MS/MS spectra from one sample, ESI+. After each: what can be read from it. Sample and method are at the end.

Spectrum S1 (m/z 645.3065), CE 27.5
405.2067  55 "C26H29O4+"; 387.1957  65 "C26H27O3+"; 213.1277  32 "C15H17O+"; 199.1121  28 "C14H15O+"; 171.1171  31 "C13H15+"; 169.1015  29 "C13H13+"; 133.1013  52 "C10H13+"; 131.0858  30 "C10H11+"; 119.0860  38 "C9H11+"; 105.0704  36 "C8H9+"; 105.0340  100 "C7H5O+"; 91.0549  35 "C7H7+"; 83.0499  57 "C5H7O+"; 55.0551  36 "C4H7+"
Assignment: Tentative composition C38H45O9+.
Candidates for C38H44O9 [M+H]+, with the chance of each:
- euphoscopin C, CC(=O)OC1C(C)C=CC(C)(C)C(=O)CC(OC(=O)c2ccccc2)C(C)=CC2C(OC(=O)c3ccccc3)C(C)CC21OC(C)=O 38%
- none of these 62%

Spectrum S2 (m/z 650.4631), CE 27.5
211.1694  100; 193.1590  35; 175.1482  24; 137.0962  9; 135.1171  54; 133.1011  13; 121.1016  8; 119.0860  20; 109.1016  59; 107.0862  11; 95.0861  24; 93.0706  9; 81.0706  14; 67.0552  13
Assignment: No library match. Candidate ion formulas, none certain: C37H64NO8+ (score 0.80, explains 92%). Assuming C37H64NO8+: main product ions: 211.1694 C13H23O2+, 193.1590 C13H21O+, 175.1482 C13H19+, 137.0962 C9H13O+, 135.1171 C10H15+, 133.1011 C10H13+, 121.1016 C9H13+, 119.0860 C9H11+, 109.1016 C8H13+, 107.0862 C8H11+, 95.0861 C7H11+, 93.0706 C7H9+, 81.0706 C6H9+, 67.0552 C5H7+.

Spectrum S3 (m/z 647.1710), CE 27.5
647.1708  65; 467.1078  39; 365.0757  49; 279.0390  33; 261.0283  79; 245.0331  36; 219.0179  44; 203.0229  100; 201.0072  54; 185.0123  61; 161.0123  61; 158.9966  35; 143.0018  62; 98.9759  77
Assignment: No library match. Formula: undetermined. Precursor loses C6H12O6 to 467.1078.

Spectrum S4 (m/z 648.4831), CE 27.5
613.4463  48 "C38H61O6+ (H2O + NH3 lost)"; 351.2525  66; 337.2373  85 "C20H33O4+"; 135.1169  37 "C10H15+"; 121.1015  79 "C9H13+"; 107.0859  44 "C8H11+"; 105.0703  36 "C8H9+"; 95.0861  47 "C7H11+"; 93.0704  88 "C7H9+"; 91.0548  56 "C7H7+"; 81.0706  83 "C6H9+"; 79.0549  89 "C6H7+"; 69.0707  30 "C5H9+"; 67.0551  100 "C5H7+"
Assignment: Tentative composition C38H66NO7+.

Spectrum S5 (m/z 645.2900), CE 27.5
467.2060  62; 419.1857  77 "C26H27O5+"; 213.1276  60 "C15H17O+"; 199.1124  71 "C14H15O+"; 185.1329  55 "C14H17+"; 183.1169  79 "C14H15+"; 171.1170  91 "C13H15+"; 157.1016  61 "C12H13+"; 131.0495  76 "C9H7O+"; 119.0859  71 "C9H11+"; 105.0705  65 "C8H9+"; 103.0548  57 "C8H7+"; 83.0499  100 "C5H7O+"; 55.0552  68 "C4H7+"
Assignment: Tentative composition C34H45O12+.

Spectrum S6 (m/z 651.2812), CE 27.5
651.2811  100 "precursor"; 591.2592  6; 576.2360  3; 549.2544  2 "C35H35NO5+•"; 548.2422  5 "C30H34N3O7+ (C7H5N lost)"; 490.2008  3; 489.1868  3; 475.1674  2 "C30H23N2O4+ (C7H16N2O3 lost)"; 462.2048  10; 461.1953  4 "C26H27N3O5+•"; 447.1766  3 "C34H23O+"; 434.2120  2 "C30H28NO2+"; 433.2107  2; 419.1851  3
Assignment: C37H39N4O7+; most likely C37H38N4O7 as [M+H]+. No structure assigned.

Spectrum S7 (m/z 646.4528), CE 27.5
543.3682  37 "C33H51O6+ (CH13NO4 lost)"; 461.2900  100; 267.1593  71 "C15H23O4+"; 131.0495  33 "C9H7O+"; 119.0859  32 "C9H11+"; 105.0704  36 "C8H9+"; 95.0497  36 "C6H7O+"; 93.0705  48 "C7H9+"; 91.0549  48 "C7H7+"; 81.0706  64 "C6H9+"; 81.0342  83 "C5H5O+"; 79.0550  50 "C6H7+"; 67.0551  58 "C5H7+"; 55.0551  35 "C4H7+"
Assignment: Tentative composition C34H64NO10+.

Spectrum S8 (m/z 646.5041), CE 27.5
611.4672  26 "C39H63O5+ (H2O + NH3 lost)"; 351.2531  37 "C21H35O4+"; 335.2581  100 "C21H35O3+"; 135.1171  20 "C10H15+"; 121.1015  41 "C9H13+"; 119.0859  18 "C9H11+"; 107.0860  27 "C8H11+"; 105.0703  20 "C8H9+"; 95.0861  51 "C7H11+"; 93.0705  63 "C7H9+"; 91.0548  37 "C7H7+"; 81.0706  67 "C6H9+"; 79.0550  55 "C6H7+"; 67.0551  71 "C5H7+"
Assignment: Tentative composition C39H68NO6+.

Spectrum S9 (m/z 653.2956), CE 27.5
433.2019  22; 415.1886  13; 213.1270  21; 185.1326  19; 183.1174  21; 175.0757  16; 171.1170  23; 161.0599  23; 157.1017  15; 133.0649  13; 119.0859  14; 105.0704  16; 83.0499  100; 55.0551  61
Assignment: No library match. Formula: undetermined. Fragments with one fitting formula: 171.1170 C13H15+, 157.1017 C12H13+, 119.0859 C9H11+, 105.0704 C8H9+, 83.0499 C5H7O+.

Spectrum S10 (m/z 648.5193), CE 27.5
613.4825  26 "C39H65O5+ (H2O + NH3 lost)"; 351.2529  28 "C21H35O4+"; 337.2737  100 "C21H37O3+"; 135.1169  14 "C10H15+"; 121.1014  26 "C9H13+"; 107.0860  16 "C8H11+"; 95.0861  35 "C7H11+"; 93.0705  35 "C7H9+"; 91.0548  19 "C7H7+"; 81.0706  52 "C6H9+"; 79.0549  30 "C6H7+"; 69.0707  21 "C5H9+"; 67.0551  57 "C5H7+"; 55.0551  16 "C4H7+"
Assignment: Tentative composition C39H70NO6+.

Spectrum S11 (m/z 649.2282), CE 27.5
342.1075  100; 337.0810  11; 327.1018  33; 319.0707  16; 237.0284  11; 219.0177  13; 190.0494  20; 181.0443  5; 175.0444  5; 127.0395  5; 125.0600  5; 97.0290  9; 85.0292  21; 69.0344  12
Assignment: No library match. Formula: undetermined. Fragments with one fitting formula: 125.0600 C7H9O2+, 97.0290 C5H5O2+, 85.0292 C4H5O2+.

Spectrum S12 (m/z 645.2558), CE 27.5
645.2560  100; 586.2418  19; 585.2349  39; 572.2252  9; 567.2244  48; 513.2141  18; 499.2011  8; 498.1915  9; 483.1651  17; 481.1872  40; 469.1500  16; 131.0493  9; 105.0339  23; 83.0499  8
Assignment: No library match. Formula: undetermined. Precursor loses C2H4O2 to 585.2349, C5H8O4 to 513.2141. Fragments with one fitting formula: 83.0499 C5H7O+.

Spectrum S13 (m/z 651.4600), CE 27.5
651.4595  100 "precursor"; 539.4292  3; 516.5352  2; 507.4043  2; 373.2340  3; 317.2089  6 "C18H30NaO3+"; 95.0861  3 "C7H11+"; 93.0703  2 "C7H9+"; 91.0548  3 "C7H7+"; 81.0705  5 "C6H9+"; 79.0550  3 "C6H7+"; 69.0706  2 "C5H9+"; 67.0551  5 "C5H7+"; 55.0551  2 "C4H7+"
Assignment: Tentative composition C39H64NaO6+.

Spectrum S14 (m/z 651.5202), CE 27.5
633.5093  34 "C39H69O6+ (H2O lost)"; 355.2843  86 "C21H39O4+"; 353.2688  84 "C21H37O4+"; 121.1013  29 "C9H13+"; 109.1016  36 "C8H13+"; 95.0861  85 "C7H11+"; 93.0705  38 "C7H9+"; 91.0549  24 "C7H7+"; 83.0863  33 "C6H11+"; 81.0706  100 "C6H9+"; 79.0550  31 "C6H7+"; 69.0707  52 "C5H9+"; 67.0551  91 "C5H7+"; 55.0552  42 "C4H7+"
Assignment: Tentative composition C39H71O7+.

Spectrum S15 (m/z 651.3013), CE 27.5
455.2063  20 "C26H31O7+ (C7H16O6 lost)"; 437.1966  25; 171.1168  23 "C13H15+"; 161.0598  17 "C10H9O2+"; 157.1011  17 "C12H13+"; 131.0494  100 "C9H7O+"; 119.0860  18 "C9H11+"; 107.0858  19 "C8H11+"; 105.0704  24 "C8H9+"; 103.0547  36 "C8H7+"; 95.0497  17 "C6H7O+"; 83.0499  44 "C5H7O+"; 81.0706  21 "C6H9+"; 55.0551  26 "C4H7+"
Assignment: C33H47O13+; most likely C33H46O13 as [M+H]+. No structure assigned.

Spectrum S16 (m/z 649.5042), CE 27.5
631.4931  24 "C39H67O6+ (H2O lost)"; 353.2688  92 "C21H37O4+"; 335.2581  26 "C21H35O3+"; 121.1015  28 "C9H13+"; 109.1016  30 "C8H13+"; 107.0860  21 "C8H11+"; 95.0861  79 "C7H11+"; 93.0705  35 "C7H9+"; 91.0549  22 "C7H7+"; 81.0706  100 "C6H9+"; 79.0550  33 "C6H7+"; 69.0707  19 "C5H9+"; 67.0551  81 "C5H7+"; 55.0552  22 "C4H7+"
Assignment: Tentative composition C39H69O7+.

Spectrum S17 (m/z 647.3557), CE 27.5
587.3347  100 "C35H48NaO6+ (C2H4O2 lost)"; 528.3065  10 "C29H45NaO7+•"; 498.3206  20 "C27H46O8+•"; 497.3178  10; 487.2822  99 "C30H40NaO4+ (C7H12O4 lost)"; 157.1016  8 "C12H13+"; 132.0528  7; 131.0494  17 "C9H7O+"; 119.0862  8 "C9H11+"; 103.0548  11 "C8H7+"; 93.0704  8 "C7H9+"; 91.0550  7 "C7H7+"; 81.0706  13 "C6H9+"; 79.0551  7 "C6H7+"
Assignment: Tentative composition C37H52NaO8+.

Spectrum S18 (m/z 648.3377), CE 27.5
613.3013  100 "C34H45O10+ (H2O + NH3 lost)"; 213.1272  26 "C15H17O+"; 185.1327  26 "C14H17+"; 183.1169  31 "C14H15+"; 171.1170  40 "C13H15+"; 157.1013  28 "C12H13+"; 136.0620  33; 131.0495  61 "C9H7O+"; 119.0860  32 "C9H11+"; 105.0703  30 "C8H9+"; 103.0547  26 "C8H7+"; 91.0548  30 "C7H7+"; 83.0498  65 "C5H7O+"; 55.0551  40 "C4H7+"
Assignment: C34H50NO11+; most likely C34H46O11 as [M+NH4]+. No structure assigned.

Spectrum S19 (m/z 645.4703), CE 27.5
645.4702  100 "precursor"; 533.4139  1; 389.2297  4 "C21H34NaO5+"; 333.2034  6 "C18H30NaO4+"; 313.2740  1 "C19H37O3+"; 109.1016  1 "C8H13+"; 95.0861  2 "C7H11+"; 93.0704  1 "C7H9+"; 81.0705  2 "C6H9+"; 79.0548  1 "C6H7+"; 71.0863  1 "C5H11+"; 69.0705  1 "C5H9+"; 67.0550  2 "C5H7+"; 57.0707  2 "C4H9+"
Assignment: C37H66NaO7+; most likely C37H66O7 as [M+Na]+. No structure assigned.

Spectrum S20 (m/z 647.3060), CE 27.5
469.2220  45 "C27H33O7+ (C7H14O5 lost)"; 451.2116  45 "C27H31O6+ (C7H16O6 lost)"; 213.1275  69 "C15H17O+"; 185.1329  70 "C14H17+"; 183.1170  39 "C14H15+"; 171.1169  81 "C13H15+"; 157.1013  49 "C12H13+"; 147.0804  58 "C10H11O+"; 131.0494  43 "C9H7O+"; 119.0858  44 "C9H11+"; 105.0704  46 "C8H9+"; 105.0340  100 "C7H5O+"; 83.0499  89 "C5H7O+"; 55.0551  62 "C4H7+"
Assignment: C34H47O12+; most likely C34H46O12 as [M+H]+. No structure assigned.

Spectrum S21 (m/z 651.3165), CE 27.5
405.2063  32 "C26H29O4+"; 387.1951  34; 231.1378  20 "C15H19O2+"; 213.1274  23 "C15H17O+"; 185.1326  24 "C14H17+"; 171.1170  36 "C13H15+"; 161.0963  27 "C11H13O+"; 159.0807  21 "C11H11O+"; 157.1015  22 "C12H13+"; 147.0805  46 "C10H11O+"; 119.0857  22 "C9H11+"; 91.0548  20 "C7H7+"; 83.0499  100 "C5H7O+"; 55.0552  64 "C4H7+"
Assignment: C37H47O10+; most likely C37H46O10 as [M+H]+. No structure assigned. Class: Prenol lipids.

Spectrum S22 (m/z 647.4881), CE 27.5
353.2686  58 "C21H37O4+"; 351.2530  43 "C21H35O4+"; 135.1169  27 "C10H15+"; 121.1014  42 "C9H13+"; 119.0858  25 "C9H11+"; 109.1016  26 "C8H13+"; 107.0860  33 "C8H11+"; 105.0703  35 "C8H9+"; 95.0861  71 "C7H11+"; 93.0705  67 "C7H9+"; 91.0548  46 "C7H7+"; 81.0706  100 "C6H9+"; 79.0549  62 "C6H7+"; 67.0551  92 "C5H7+"
Assignment: Tentative composition C39H67O7+.

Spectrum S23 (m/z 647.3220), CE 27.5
419.2221  43 "C27H31O4+"; 245.1541  40 "C16H21O2+"; 213.1275  45 "C15H17O+"; 185.1328  57 "C14H17+"; 183.1171  53 "C14H15+"; 171.1171  76 "C13H15+"; 163.0756  60 "C10H11O2+"; 161.0964  40 "C11H13O+"; 159.0808  40 "C11H11O+"; 157.1015  45 "C12H13+"; 147.0806  100 "C10H11O+"; 119.0859  53 "C9H11+"; 105.0340  41 "C7H5O+"; 91.0549  48 "C7H7+"
Assignment: Tentative composition C38H47O9+.

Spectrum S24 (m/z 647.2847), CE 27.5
421.2023  11 "C26H29O5+"; 199.1119  18 "C14H15O+"; 183.1172  16 "C14H15+"; 173.0965  12 "C12H13O+"; 163.0755  11 "C10H11O2+"; 159.1169  11 "C12H15+"; 159.0807  16 "C11H11O+"; 157.1014  11 "C12H13+"; 147.0805  27 "C10H11O+"; 145.0649  11 "C10H9O+"; 131.0493  100 "C9H7O+"; 119.0858  18 "C9H11+"; 103.0547  49 "C8H7+"; 91.0548  12 "C7H7+"
Assignment: C37H43O10+; most likely C37H42O10 as [M+H]+. No structure assigned.

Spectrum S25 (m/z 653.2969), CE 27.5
653.2972  100 "precursor"; 621.2712  11 "C36H37N4O6+ (CH4O lost)"; 594.2839  10 "C35H38N4O5+•"; 579.2606  28 "C34H35N4O5+ (C3H6O2 lost)"; 551.2657  4 "C33H35N4O4+ (C4H6O3 lost)"; 535.2708  26; 503.2446  39; 479.2444  6; 465.2288  33; 421.2390  9; 420.2314  5; 406.2158  5; 405.2070  8 "C26H29O4+"; 391.1920  4
Assignment: C37H41N4O7+; most likely C37H40N4O7 as [M+H]+. No structure assigned.
Candidates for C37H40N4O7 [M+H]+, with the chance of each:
- C=Cc1c2[nH]c(c1C)C=C1N=C(C(=C(O)C(=O)OC)C3=NC(=CC4=NC(=C2)C(C)=C4CC)C(C)=C3C(=O)OC)C(CCC(=O)OC)C1C 7%
- C=Cc1c(C)c2cc3nc(c4c5nc(cc6[nH]c(cc1[nH]2)c(C)c6CC)C(C)=C5C(=O)OC4(OC)C(=O)OC)C(CCC(=O)OC)C3C 4%
- none of these 89%

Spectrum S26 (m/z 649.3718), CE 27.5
649.3713  22 "precursor"; 589.3502  78 "C35H50NaO6+ (C2H4O2 lost)"; 530.3250  6; 489.2979  100 "C30H42NaO4+ (C7H12O4 lost)"; 389.2113  7 "C26H29O3+"; 361.2160  14; 343.2038  4 "C23H28NaO+"; 119.0859  5 "C9H11+"; 105.0340  22 "C7H5O+"; 95.0499  5 "C6H7O+"
Assignment: Tentative composition C37H54NaO8+.

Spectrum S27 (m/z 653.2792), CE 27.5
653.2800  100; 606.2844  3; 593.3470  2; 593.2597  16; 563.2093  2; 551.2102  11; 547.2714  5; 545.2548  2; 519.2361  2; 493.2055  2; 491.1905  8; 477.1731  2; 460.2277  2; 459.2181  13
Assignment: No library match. Formula: undetermined. Precursor loses C2H4O2 to 593.2597.

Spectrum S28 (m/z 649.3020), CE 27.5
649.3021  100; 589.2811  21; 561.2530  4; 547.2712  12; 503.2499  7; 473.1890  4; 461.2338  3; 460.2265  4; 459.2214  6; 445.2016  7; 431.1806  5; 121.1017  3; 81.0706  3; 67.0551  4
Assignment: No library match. Formula: undetermined. Precursor loses C2H4O2 to 589.2811. Fragments with one fitting formula: 121.1017 C9H13+, 81.0706 C6H9+.

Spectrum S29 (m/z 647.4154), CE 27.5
207.1382  87 "C13H19O2+"; 189.1276  22 "C13H17O+"; 161.1327  17 "C12H17+"; 149.0963  43 "C10H13O+"; 135.1170  21 "C10H15+"; 123.0808  36 "C8H11O+"; 119.0859  25 "C9H11+"; 113.0602  13 "C6H9O2+"; 107.0860  16 "C8H11+"; 105.0703  15 "C8H9+"; 95.0861  100 "C7H11+"; 93.0705  18 "C7H9+"; 81.0706  14 "C6H9+"; 67.0551  29 "C5H7+"
Assignment: Tentative composition C37H59O9+.

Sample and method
Species named by the depositors: Melia azedarach
MS platform: Q Exactive
Study: Reference metabolome of Melia azedarach, several tissues, redundant spectra removed
